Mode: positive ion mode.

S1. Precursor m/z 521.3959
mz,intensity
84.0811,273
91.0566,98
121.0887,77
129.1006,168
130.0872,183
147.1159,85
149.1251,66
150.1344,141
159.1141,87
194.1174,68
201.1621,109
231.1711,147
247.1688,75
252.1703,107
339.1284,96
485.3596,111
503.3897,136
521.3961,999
The ion is C30H53N2O5+. This scan alone may not settle the call. RT 3.1 min.

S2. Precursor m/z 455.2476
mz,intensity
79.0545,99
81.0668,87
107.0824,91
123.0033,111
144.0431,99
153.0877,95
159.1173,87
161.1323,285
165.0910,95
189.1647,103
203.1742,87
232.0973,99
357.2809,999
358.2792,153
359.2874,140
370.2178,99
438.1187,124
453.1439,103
Fragments with one fitting formula: 165.0910 C10H13O2+, 161.1323 C12H17+, 79.0545 C6H7+. No confident formula. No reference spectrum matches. RT 3.2 min.

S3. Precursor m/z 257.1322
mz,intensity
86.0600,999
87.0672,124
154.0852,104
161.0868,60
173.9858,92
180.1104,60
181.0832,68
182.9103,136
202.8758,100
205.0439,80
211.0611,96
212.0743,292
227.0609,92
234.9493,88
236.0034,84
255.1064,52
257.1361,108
Precursor loses C2H7N to 212.0743. Fragments with one fitting formula: 86.0600 C4H8NO+. No confident formula. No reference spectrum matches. RT 0.8 min.

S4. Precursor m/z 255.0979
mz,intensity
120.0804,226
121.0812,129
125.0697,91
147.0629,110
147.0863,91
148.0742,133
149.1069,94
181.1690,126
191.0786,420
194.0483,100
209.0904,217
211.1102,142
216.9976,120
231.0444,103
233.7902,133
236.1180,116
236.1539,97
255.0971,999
Fragments with one fitting formula: 149.1069 C9H13N2+, 120.0804 C8H10N+. Often a marker: 120.0804 (phenylalanine immonium); isomers are possible. No confident formula. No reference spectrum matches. RT 1.0 min.

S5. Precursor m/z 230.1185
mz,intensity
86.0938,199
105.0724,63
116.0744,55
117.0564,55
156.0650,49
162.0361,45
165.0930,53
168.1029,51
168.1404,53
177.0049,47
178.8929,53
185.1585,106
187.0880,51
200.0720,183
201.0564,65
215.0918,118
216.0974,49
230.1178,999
Best ion formula, uncertain: C14H16NO2+. This scan alone may not settle the call. RT 0.7 min.

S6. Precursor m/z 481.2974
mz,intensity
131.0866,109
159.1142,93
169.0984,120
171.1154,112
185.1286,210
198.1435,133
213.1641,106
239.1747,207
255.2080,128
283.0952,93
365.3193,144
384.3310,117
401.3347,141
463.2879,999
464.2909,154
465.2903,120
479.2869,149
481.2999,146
No confident formula. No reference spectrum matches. RT 3.7 min.

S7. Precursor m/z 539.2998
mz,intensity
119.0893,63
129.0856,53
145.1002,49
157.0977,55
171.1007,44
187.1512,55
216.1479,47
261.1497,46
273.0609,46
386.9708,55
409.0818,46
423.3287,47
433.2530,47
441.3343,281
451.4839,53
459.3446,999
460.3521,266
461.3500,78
Ion C27H48NaO7S+, likely [M+Na]+ of C27H48O7S; structure open. Likely class: Steroids and steroid derivatives. RT 3.7 min.
Annotated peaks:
459.3446: C27H48NaO4+
441.3343: C27H46NaO3+
433.2530: C23H38NaO6+
187.1512: C11H23S+
171.1007: C9H15O3+
145.1002: C11H13+
119.0893: C6H15S+

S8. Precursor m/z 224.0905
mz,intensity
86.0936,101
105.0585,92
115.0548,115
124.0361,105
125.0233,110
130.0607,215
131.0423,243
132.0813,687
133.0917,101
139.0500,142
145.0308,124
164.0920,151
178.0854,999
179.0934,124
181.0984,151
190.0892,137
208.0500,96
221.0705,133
Precursor loses CH2O2 to 178.0854. Fragments with one fitting formula: 125.0233 C6H5O3+. No confident formula. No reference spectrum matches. RT 0.5 min.

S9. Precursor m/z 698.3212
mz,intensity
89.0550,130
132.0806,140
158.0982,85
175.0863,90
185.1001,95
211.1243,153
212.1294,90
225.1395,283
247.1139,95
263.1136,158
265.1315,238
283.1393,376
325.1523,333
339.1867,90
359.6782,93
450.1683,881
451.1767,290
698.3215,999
Fragments with one fitting formula: 132.0806 C9H10N+. No confident formula. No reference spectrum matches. RT 2.8 min.

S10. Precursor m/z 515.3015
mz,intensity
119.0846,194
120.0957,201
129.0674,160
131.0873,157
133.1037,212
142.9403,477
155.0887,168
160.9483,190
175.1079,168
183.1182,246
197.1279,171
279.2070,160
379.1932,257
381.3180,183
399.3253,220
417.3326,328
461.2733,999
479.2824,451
Fragments with one fitting formula: 119.0846 C9H11+. No confident formula. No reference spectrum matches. RT 3.4 min.

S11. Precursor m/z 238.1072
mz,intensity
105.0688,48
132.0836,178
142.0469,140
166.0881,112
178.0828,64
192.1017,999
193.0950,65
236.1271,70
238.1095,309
Ion C12H16NO4+, likely [M+H]+ of C12H15NO4; structure open. Likely class: Carboxylic acids and derivatives. RT 0.9 min.
Annotated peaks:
238.1095: C12H16NO4+ precursor
192.1017: C11H14NO2+
105.0688: C8H9+

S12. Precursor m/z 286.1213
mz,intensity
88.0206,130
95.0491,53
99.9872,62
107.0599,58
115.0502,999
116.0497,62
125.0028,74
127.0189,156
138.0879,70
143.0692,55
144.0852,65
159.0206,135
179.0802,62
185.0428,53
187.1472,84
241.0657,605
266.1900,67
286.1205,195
Fragments with one fitting formula: 116.0497 C8H6N+, 115.0502 C4H7N2O2+, 107.0599 C6H7N2+, 95.0491 C6H7O+. No confident formula. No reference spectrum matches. RT 0.9 min.

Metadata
Sample origin: Homo sapiens
Mass spectrometer: maXis
This injection: material: feces; extract: methanol-water (1:1); clinical group: healthy; method: reverse phase C18, ESI positive, maXis II
Project: twin study
Keywords: fecal, NAFLD, twins
MassIVE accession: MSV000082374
